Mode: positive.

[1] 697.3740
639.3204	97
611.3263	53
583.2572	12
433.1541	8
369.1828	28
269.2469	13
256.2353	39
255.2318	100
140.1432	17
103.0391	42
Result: Fragments with one fitting formula: 140.1432 C9H18N+, 103.0391 C4H7O3+. Retention 21.4 min.

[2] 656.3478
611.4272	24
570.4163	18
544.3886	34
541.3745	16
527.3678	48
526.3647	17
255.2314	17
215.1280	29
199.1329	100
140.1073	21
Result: Fragments with one fitting formula: 140.1073 C8H14NO+. Retention 21.4 min.

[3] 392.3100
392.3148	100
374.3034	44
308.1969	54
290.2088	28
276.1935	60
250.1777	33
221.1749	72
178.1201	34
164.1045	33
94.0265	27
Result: No annotation. Retention 21.5 min.

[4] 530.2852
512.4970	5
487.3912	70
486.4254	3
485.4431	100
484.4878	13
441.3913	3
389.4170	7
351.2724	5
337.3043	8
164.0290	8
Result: Ion formula C24H46NNaO8P+; adduct and structure open. This scan alone may not settle the call. Some main peaks are unassigned, so the spectrum may be mixed. Retention 21.5 min.

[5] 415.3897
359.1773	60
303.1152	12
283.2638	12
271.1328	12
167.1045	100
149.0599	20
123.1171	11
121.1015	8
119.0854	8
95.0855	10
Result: Fragments with one fitting formula: 123.1171 C9H15+, 121.1015 C9H13+, 119.0854 C9H11+, 95.0855 C7H11+. Retention 21.5 min.

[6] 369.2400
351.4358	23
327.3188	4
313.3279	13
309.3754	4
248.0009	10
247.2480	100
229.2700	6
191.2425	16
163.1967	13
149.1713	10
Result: Ion formula C24H33O3+; adduct and structure open. This scan alone may not settle the call. Some main peaks are unassigned, so the spectrum may be mixed. Retention 21.7 min.

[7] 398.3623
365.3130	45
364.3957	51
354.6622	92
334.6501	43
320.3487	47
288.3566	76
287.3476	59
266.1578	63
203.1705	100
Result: Ion formula probably C24H48NO3+. This scan alone may not settle the call. Some main peaks are unassigned, so the spectrum may be mixed. Retention 21.7 min.

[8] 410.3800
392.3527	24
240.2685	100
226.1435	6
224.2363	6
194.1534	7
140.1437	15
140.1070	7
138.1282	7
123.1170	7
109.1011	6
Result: Fragments with one fitting formula: 140.1437 C9H18N+, 138.1282 C9H16N+, 123.1170 C9H15+, 109.1011 C8H13+. Tentative formulas, best first: C29H48N+ (49% of fragment height). Retention 21.7 min.

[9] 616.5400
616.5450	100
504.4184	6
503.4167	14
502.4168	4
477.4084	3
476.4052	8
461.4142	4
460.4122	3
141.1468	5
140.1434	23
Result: Reads as inorganic or metal-containing ion. This scan alone may not settle the call. Confidence 0.78. Retention 21.8 min.

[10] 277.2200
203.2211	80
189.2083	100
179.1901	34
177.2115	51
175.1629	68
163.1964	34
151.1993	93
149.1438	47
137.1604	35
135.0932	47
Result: Precursor loses C2H2O3 to 203.2211. Retention 21.8 min.

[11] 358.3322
341.2112	50
340.3234	29	C21H42NO2+ (loss of H2O)
324.3263	50
302.1868	46
298.3107	49	C19H40NO+ (loss of C2H4O2)
297.2991	27
296.2949	100	C19H38NO+ (loss of C2H6O2)
282.2786	28	C18H36NO+ (loss of C3H8O2)
256.2637	23	C16H34NO+ (loss of C5H10O2)
254.2842	31	C17H36N+ (loss of C4H8O3)
Result: Ion formula probably C21H44NO3+. Confidence 0.62. Retention 21.8 min.

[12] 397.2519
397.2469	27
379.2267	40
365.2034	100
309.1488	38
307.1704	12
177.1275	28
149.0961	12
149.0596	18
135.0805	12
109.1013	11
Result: Fragments with one fitting formula: 109.1013 C8H13+. Retention 21.9 min.

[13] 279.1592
261.2215	5
163.1482	2
152.0782	3
149.0234	100	C8H5O3+ (loss of C8H18O)
135.1170	4
135.0800	2
123.1174	5	C9H15+ (loss of C7H8O4)
121.1017	3
109.1013	7	C8H13+ (loss of C8H10O4)
95.0857	5	C7H11+ (loss of C9H12O4)
Result: Likely formula C16H22O4 ([M+H]+, ion C16H23O4+). Likely class: Benzene and substituted derivatives. Confidence 0.95. Retention 21.9 min.
Ranked candidates for C16H22O4 [M+H]+: Dibutyl phthalate, CCCCOC(=O)c1ccccc1C(=O)OCCCC: 30%; Diisobutyl phthalate, CC(C)COC(=O)c1ccccc1C(=O)OCC(C)C: 7%; MEHP, CCCCC(CC)COC(=O)c1ccccc1C(=O)O: 5%; something else: 58%

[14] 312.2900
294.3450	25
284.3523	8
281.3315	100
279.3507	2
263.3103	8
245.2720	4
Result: Ion formula probably C19H38NO2+. Some main peaks are unassigned, so the spectrum may be mixed. Retention 22.0 min.

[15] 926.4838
457.2368	3
325.1799	9	C21H25O3+
323.1641	4
191.1066	73	C12H15O2+
173.0959	21	C12H13O+
161.0961	9	C11H13O+
147.0803	6	C10H11O+
135.0804	100	C9H11O+
133.0648	7	C9H9O+
107.0492	15	C7H7O+
Result: [M+NH4]+ of C57H64O10; best candidate, uncertain: CC(C)(c1ccc(OCC(O)COc2ccc(C(C)(C)c3ccc(OCC4CO4)cc3)cc2)cc1)c1ccc(OCC(O)COc2ccc(C(C)(C)c3ccc(OCC4CO4)cc3)cc2)cc1. Likely class: Benzene and substituted derivatives. Confidence 0.65. Retention 22.0 min.
Ranked candidates for C57H64O10 [M+NH4]+: CC(C)(c1ccc(OCC(O)COc2ccc(C(C)(C)c3ccc(OCC4CO4)cc3)cc2)cc1)c1ccc(OCC(O)COc2ccc(C(C)(C)c3ccc(OCC4CO4)cc3)cc2)cc1: 65%; something else: 35%

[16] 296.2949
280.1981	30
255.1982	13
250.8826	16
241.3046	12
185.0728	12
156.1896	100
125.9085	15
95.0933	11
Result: Ion formula C19H38NO+; adduct and structure open. This scan alone may not settle the call. Some main peaks are unassigned, so the spectrum may be mixed. Retention 22.0 min.

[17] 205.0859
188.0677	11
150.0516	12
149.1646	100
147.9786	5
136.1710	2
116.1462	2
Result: Ion formula C12H13O3+; adduct and structure open. This scan alone may not settle the call. Some main peaks are unassigned, so the spectrum may be mixed. Retention 22.1 min.

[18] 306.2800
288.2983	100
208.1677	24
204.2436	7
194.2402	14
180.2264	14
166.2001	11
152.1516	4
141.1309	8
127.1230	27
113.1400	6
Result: Ion formula C20H36NO+; adduct and structure open. This scan alone may not settle the call. Some main peaks are unassigned, so the spectrum may be mixed. Retention 22.1 min.

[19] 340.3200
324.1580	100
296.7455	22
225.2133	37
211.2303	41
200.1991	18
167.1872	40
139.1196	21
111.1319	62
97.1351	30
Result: Ion formula probably C21H42NO2+. Some main peaks are unassigned, so the spectrum may be mixed. Retention 22.1 min.

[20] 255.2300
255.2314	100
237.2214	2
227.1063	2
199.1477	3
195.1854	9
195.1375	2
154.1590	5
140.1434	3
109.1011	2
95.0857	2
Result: Likely formula C16H30O2 ([M+H]+, ion C16H31O2+). Retention 22.2 min.

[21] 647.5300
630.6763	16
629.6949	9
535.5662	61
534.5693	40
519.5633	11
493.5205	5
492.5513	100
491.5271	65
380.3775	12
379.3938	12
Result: Reads as inorganic or metal-containing ion. Confidence 0.65. Retention 22.2 min.

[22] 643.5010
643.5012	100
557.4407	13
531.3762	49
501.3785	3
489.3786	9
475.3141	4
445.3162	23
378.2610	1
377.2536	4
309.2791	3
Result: Reads as inorganic or metal-containing ion. This scan alone may not settle the call. Confidence 0.78. Retention 22.3 min.

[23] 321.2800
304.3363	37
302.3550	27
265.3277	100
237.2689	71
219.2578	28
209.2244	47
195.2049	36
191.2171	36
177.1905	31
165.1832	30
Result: Ion formula probably C21H37O2+. This scan alone may not settle the call. Some main peaks are unassigned, so the spectrum may be mixed. Retention 22.4 min.

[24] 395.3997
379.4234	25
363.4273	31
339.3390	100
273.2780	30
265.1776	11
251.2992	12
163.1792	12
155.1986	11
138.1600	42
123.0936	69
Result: Ion formula C25H51N2O+; adduct and structure open. This scan alone may not settle the call. Some main peaks are unassigned, so the spectrum may be mixed. Retention 22.5 min.

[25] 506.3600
506.3604	77	C26H53NO6P+ (precursor)
365.3058	5	C23H41O3+ (loss of C3H12NO3P)
240.0998	37	C8H19NO5P+
184.0735	67	C5H15NO4P+
181.0261	35	C5H10O5P+
125.0001	28	C2H6O4P+
109.1014	2
104.1072	100	C5H14NO+
95.0857	3
Result: A weak lead: LPC O-18:2, C26H52NO6P, [M+H]+. Confidence 0.50. Retention 22.5 min.

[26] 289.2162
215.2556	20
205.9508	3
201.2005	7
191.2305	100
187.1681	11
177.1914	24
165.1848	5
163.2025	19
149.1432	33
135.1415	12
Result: Ion formula C19H29O2+; adduct and structure open. This scan alone may not settle the call. Some main peaks are unassigned, so the spectrum may be mixed. Retention 22.6 min.

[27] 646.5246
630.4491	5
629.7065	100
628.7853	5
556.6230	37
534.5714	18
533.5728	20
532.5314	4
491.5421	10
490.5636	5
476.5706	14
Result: Reads as inorganic or metal-containing ion. Confidence 0.65. Retention 22.6 min.

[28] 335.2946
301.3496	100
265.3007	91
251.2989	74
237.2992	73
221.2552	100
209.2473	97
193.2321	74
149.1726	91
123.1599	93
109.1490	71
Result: Ion formula C22H39O2+; adduct and structure open. This scan alone may not settle the call. Some main peaks are unassigned, so the spectrum may be mixed. Retention 22.6 min.

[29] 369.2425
369.2449	7	C24H33O3+ (precursor)
247.1692	14	C16H23O2+ (loss of C8H10O)
163.1116	9	C11H15O+
163.0754	5	C10H11O2+
151.0754	8	C9H11O2+
149.0961	7	C10H13O+
149.0597	46	C9H9O2+
135.0804	100	C9H11O+
121.0284	4
107.0492	15	C7H7O+
Result: Likely formula C24H32O3 ([M+H]+, ion C24H33O3+). Confidence 0.89. Retention 22.7 min.

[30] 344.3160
344.3165	26	C20H42NO3+ (precursor)
326.3054	4	C20H40NO2+ (loss of H2O)
283.2634	27	C18H35O2+ (loss of C2H7NO)
106.0864	100	C4H12NO2+
Result: Likely N,N-bis(2-hydroxyethyl)hexadecanamide, CCCCCCCCCCCCCCCC(=O)N(CCO)CCO or a close isomer (C20H41NO3, [M+H]+). Likely class: Fatty Acyls. Confidence 0.77. Retention 22.8 min.
Ranked candidates for C20H41NO3 [M+H]+: N,N-bis(2-hydroxyethyl)hexadecanamide, CCCCCCCCCCCCCCCC(=O)N(CCO)CCO: 77%; something else: 23%

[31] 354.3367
354.3373	87	C22H44NO2+ (precursor)
319.2996	15	C22H39O+ (loss of H2O + NH3)
312.3264	100	C20H42NO+ (loss of C2H2O)
298.3108	21	C19H40NO+ (loss of C3H4O)
123.1169	21	C9H15+
111.1170	17	C8H15+
109.1013	33	C8H13+
103.0755	61	C5H11O2+
97.1013	26	C7H13+
95.0857	34	C7H11+
Result: Likely formula C22H43NO2 ([M+H]+, ion C22H44NO2+). Confidence 0.72. Retention 23.0 min.

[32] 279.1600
261.2569	3
261.2211	2
149.0234	100	C8H5O3+ (loss of C8H18O)
137.1323	2
123.1173	3
109.1014	4	C8H13+ (loss of C8H10O4)
95.0856	3
Result: [M+H]+ of C16H22O4; a weak lead is Dibutyl phthalate, CCCCOC(=O)c1ccccc1C(=O)OCCCC or something close to it. Likely class: Benzene and substituted derivatives. Confidence 0.51. Retention 23.0 min.
Ranked candidates for C16H22O4 [M+H]+: Dibutyl phthalate, CCCCOC(=O)c1ccccc1C(=O)OCCCC: 51%; Diisobutyl phthalate, CC(C)COC(=O)c1ccccc1C(=O)OCC(C)C: 7%; MEHP, CCCCC(CC)COC(=O)c1ccccc1C(=O)O: 5%; something else: 37%

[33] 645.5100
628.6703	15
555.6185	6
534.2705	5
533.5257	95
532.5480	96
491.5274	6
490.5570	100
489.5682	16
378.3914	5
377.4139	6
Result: Reads as inorganic or metal-containing ion. Confidence 0.65. Retention 23.0 min.

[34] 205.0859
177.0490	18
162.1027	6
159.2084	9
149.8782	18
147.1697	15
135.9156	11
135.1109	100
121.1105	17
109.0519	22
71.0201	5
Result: Ion formula C12H13O3+; adduct and structure open. This scan alone may not settle the call. Some main peaks are unassigned, so the spectrum may be mixed. Retention 23.1 min.

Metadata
Organism: Homo sapiens
MS platform: LTQ Orbitrap Velos
Preparation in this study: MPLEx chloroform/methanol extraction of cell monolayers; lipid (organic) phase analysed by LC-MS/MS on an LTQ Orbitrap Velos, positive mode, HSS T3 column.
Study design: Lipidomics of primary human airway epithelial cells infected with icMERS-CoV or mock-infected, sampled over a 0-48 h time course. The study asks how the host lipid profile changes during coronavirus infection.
This injection: treatment: icMERS-CoV infection; time: 12 h; method: lipidomics LC-MS/MS positive mode, HSS T3 column, LTQ Orbitrap Velos; material: primary human airway epithelial cells
Title: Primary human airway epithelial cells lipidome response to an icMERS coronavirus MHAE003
